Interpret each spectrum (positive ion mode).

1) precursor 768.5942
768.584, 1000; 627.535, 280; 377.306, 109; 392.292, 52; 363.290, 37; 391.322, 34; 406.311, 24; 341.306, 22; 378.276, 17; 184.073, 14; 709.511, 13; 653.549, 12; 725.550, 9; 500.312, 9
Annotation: Best ion formula, uncertain: C44H83NO7P+. A better scan would help confirm this. It comes off at 463 s.
Assigned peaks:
768.584 = C44H83NO7P+ precursor
627.535 = C41H71O4+
406.311 = C28H40NO+
392.292 = C20H43NO4P+
391.322 = C25H43O3+
378.276 = C19H41NO4P+
377.306 = C24H41O3+
363.290 = C23H39O3+
341.306 = C21H41O3+
184.073 = C5H15NO4P+

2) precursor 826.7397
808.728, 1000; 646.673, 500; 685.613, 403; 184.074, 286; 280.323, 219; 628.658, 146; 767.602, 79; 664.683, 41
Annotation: Mass differences fit H2O to 808.728, C6H12O6 to 646.673. It comes off at 474 s.

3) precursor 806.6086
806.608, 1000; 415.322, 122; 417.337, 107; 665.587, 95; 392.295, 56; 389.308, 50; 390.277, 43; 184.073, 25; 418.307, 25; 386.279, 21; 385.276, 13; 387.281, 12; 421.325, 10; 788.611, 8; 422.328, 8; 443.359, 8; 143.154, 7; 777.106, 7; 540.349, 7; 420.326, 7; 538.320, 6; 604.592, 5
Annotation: Best ion formula, uncertain: C47H85NO7P+. A better scan would help confirm this. It comes off at 456 s.
Assigned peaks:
806.608 = C47H85NO7P+ precursor
665.587 = C45H77O3+
422.328 = C25H44NO4+
418.307 = C22H45NO4P+
417.337 = C27H45O3+
415.322 = C27H43O3+
389.308 = C28H39N+•
386.279 = C25H38O3+•
385.276 = C25H37O3+
184.073 = C5H15NO4P+

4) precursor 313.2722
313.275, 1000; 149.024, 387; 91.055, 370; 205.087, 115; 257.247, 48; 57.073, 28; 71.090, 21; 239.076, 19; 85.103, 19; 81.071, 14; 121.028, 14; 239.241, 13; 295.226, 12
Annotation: The ion is C19H37O3+. May be an in-source fragment. It comes off at 450 s.

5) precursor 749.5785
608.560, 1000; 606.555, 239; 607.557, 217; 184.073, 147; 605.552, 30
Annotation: Mass differences fit C2H8NO4P to 608.560. Tentative formulas, best first: C40H82N2O8P+ (score 0.13, explains 100%). It comes off at 441 s.

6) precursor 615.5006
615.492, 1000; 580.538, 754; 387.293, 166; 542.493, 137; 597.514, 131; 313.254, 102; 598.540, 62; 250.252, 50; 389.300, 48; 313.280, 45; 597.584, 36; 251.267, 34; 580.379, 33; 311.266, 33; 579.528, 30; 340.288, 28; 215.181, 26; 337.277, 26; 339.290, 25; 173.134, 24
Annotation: Best ion formula, uncertain: C39H67O5+. It comes off at 467 s.

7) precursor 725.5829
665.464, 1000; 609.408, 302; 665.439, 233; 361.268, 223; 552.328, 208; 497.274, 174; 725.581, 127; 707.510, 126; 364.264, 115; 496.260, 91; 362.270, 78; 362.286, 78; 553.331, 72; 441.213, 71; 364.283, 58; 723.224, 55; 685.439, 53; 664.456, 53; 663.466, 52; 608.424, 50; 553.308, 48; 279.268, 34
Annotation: The ion is C45H77N2O5+. This ion alone may not settle the call. Some main peaks are unassigned, so the spectrum may be mixed. It comes off at 453 s.

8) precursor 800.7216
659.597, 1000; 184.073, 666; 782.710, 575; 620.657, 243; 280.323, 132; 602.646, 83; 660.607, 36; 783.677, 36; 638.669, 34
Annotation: Mass differences fit H2O to 782.710, C6H12O6 to 620.657. It comes off at 473 s.

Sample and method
Species: Mus musculus
Genotype: wild type
Treatment: palmitate + oleate
Method: QTOF positive mode
Material: macrophages
Project: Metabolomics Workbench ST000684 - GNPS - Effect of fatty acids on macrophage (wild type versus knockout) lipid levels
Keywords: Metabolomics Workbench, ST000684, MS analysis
